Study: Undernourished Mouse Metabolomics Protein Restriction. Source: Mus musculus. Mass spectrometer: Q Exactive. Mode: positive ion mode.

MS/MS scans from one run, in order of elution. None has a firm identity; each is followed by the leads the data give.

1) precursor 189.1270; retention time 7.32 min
57.023 3
62.936 4
120.965 18
121.973 13
136.128 4
159.080 11 C11H11O+ loss of C2H6
174.104 40 C12H14O+•
189.127 100 C13H17O+ (precursor)
Result: Ion C13H17O+, likely [M+H]+ of C13H16O; structure open.
Possible structures for C13H16O [M+H]+ (probability): 4,4,5,8-tetramethylchromene, Cc1ccc(C)c2c1OC=CC2(C)C: 0.22; 4-ethylidene-1-methylspiro[4.5]deca-1,9-dien-3-one, CC=C1C(=O)C=C(C)C12C=CCCC2: 0.11; 2,2,6,7-tetramethylchromene, Cc1cc2c(cc1C)OC(C)(C)C=C2: 0.07; not listed: 0.60

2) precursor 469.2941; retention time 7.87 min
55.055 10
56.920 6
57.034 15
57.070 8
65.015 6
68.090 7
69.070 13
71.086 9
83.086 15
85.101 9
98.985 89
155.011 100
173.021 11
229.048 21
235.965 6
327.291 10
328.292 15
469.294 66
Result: The ion is C22H46O8P+.

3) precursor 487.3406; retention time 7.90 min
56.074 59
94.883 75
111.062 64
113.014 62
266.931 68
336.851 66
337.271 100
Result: Ion formula probably C28H48NaO5+. Another ion of the same compound would help confirm this.
